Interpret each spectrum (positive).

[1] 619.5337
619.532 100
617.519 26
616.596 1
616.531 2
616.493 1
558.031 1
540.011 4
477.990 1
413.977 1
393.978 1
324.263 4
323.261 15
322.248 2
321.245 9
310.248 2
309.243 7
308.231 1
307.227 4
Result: Tentative composition C37H72NaO5+. (p = 0.53). It comes off at 11.4 min.
Peak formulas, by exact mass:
- 321.245 C20H33O3+
- 323.261 C20H35O3+
- 619.532 C37H72NaO5+ precursor

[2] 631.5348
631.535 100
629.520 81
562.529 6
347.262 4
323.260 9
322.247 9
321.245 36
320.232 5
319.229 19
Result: Candidate ion formulas, none certain: C40H71O5+, score 0.14. It comes off at 11.2 min.

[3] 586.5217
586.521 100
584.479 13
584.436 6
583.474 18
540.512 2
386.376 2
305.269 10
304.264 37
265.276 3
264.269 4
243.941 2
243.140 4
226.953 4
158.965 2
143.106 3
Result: Probably Cer 38:5;O2, C38H67NO3, as [M+H]+. It comes off at 11.7 min.

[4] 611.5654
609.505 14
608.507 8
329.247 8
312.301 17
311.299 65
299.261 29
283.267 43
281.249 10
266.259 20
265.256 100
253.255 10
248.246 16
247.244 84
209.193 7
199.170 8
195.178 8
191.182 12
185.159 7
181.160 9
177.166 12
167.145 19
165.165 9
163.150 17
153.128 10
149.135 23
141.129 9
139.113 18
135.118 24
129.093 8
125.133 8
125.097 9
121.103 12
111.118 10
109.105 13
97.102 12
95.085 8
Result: Tentative composition C38H75O5+. (p = 0.58). It comes off at 11.6 min.
Peak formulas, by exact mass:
- 95.085 C7H11+
- 97.102 C7H13+
- 111.118 C8H15+
- 125.097 C8H13O+
- 125.133 C9H17+
- 129.093 C7H13O2+
- 135.118 C10H15+
- 139.113 C9H15O+
- 141.129 C9H17O+
- 153.128 C10H17O+
- 163.150 C12H19+
- 165.165 C12H21+
- 167.145 C11H19O+
- 177.166 C13H21+
- 181.160 C12H21O+
- 199.170 C12H23O2+
- 209.193 C14H25O+
- 247.244 C18H31+
- 253.255 C17H33O+
- 265.256 C18H33O+
- 281.249 C18H33O2+
- 283.267 C18H35O2+
- 299.261 C18H35O3+

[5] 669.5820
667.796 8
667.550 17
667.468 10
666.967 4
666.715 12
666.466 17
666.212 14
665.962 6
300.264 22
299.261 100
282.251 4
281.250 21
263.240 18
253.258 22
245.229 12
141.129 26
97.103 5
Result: Candidate ion formulas, none certain: C44H77O4+, score 0.17. It comes off at 11.7 min.

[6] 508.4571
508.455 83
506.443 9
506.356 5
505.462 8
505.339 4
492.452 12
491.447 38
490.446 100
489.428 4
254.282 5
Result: Neutral losses: H2O to 490.446. Candidate ion formulas, none certain: C35H58NO+, score 0.57. The first would be C35H57NO as [M+H]+. Under C35H58NO+: fragment formulas: 490.446 C35H56N+, 254.282 C17H36N+. It comes off at 11.4 min.

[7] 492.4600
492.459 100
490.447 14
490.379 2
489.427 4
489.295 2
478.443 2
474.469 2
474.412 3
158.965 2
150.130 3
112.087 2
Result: Small ions: 150.130 C10H16N+. Candidate ion formulas, none certain: C35H58N+, score 0.30. It comes off at 11.5 min.

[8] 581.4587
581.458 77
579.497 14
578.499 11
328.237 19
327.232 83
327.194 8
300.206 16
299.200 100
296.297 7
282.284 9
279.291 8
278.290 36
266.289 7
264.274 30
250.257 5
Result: Tentative composition C36H62NaO4+. (p = 0.74). It comes off at 11.3 min.
Peak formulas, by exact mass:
- 327.194 C19H28NaO3+
- 581.458 C36H62NaO4+ precursor
Ranked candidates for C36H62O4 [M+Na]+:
- CCCCCC=CCC=CCC=CCC=CCCCC(=O)OC(CCCCCCCCCCCCC)CC(=O)O: 0.08
- CCCCCC=CCC=CCC=CCC=CCCCC(=O)OC(CCCCCCCCCCCCCC)C(=O)O: 0.07
- CCCCCC=CCC=CCC=CCC=CCCCC(=O)OC(CCCCCCCC)CCCCCCC(=O)O: 0.06
- CCCCCC=CCC=CCC=CCC=CCCCC(=O)OC(CCCCCCCCC)CCCCCC(=O)O: 0.05
- CCCCCC=CCC=CCC=CCC=CCCCC(=O)OC(CCCCC)CCCCCCCCCC(=O)O: 0.05
- something else: 0.69

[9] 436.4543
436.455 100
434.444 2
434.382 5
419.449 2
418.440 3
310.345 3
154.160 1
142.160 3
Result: Small ions: 154.160 C10H20N+, 142.160 C9H20N+. It comes off at 11.8 min.

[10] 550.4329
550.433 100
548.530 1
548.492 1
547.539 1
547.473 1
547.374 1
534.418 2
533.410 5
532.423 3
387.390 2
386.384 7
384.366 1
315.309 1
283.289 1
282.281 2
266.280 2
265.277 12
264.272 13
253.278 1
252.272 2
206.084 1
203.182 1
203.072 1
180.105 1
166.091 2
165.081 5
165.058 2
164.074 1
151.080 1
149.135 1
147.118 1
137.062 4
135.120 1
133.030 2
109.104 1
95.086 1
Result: Neutral losses: NH3 to 533.410, H2O to 532.423. It comes off at 11.0 min.

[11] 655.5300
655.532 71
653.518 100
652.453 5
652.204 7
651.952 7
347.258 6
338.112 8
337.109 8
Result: Candidate ion formulas, none certain: C42H71O5+, score 0.36. It comes off at 11.5 min.

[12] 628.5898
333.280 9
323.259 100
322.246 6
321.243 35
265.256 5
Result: Candidate ion formulas, none certain: C38H78NO5+, score 0.83. The first would be C38H74O5 as [M+NH4]+. Under C38H78NO5+: fragment formulas: 333.280 C22H37O2+, 323.259 C20H35O3+, 321.243 C20H33O3+, 265.256 C18H33O+. It comes off at 11.7 min.

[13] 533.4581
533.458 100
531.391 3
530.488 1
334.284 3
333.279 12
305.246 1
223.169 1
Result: Candidate ion formulas, none certain: C34H61O4+, score 0.50. It comes off at 11.8 min.

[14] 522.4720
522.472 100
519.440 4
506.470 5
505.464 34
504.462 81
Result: Neutral losses: H2O to 504.462. Candidate ion formulas, none certain: C36H60NO+, score 0.65; C33H64NOS+, score 0.10. The first would be C36H59NO as [M+H]+. It comes off at 11.5 min.

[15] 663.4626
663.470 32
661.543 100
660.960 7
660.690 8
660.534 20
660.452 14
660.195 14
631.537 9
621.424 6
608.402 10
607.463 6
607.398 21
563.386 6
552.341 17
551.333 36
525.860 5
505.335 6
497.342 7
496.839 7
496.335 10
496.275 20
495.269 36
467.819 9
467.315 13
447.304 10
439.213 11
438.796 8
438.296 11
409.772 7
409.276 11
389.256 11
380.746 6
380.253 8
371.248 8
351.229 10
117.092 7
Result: Tentative composition C42H64O4P+. A better scan would help confirm this. It comes off at 11.4 min.

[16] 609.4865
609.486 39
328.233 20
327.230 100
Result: Candidate ion formulas, none certain: C33H70O7P+, score 0.16. It comes off at 11.9 min.

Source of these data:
Sample origin: Homo sapiens
Instrument: impact
Run details: method: C18 reverse phase, positive ESI, Bruker Maxis Impact; extract: methanol-water (1:1); clinical group: type 1 diabetes; material: feces
Project: SEED Grants - - Fecal
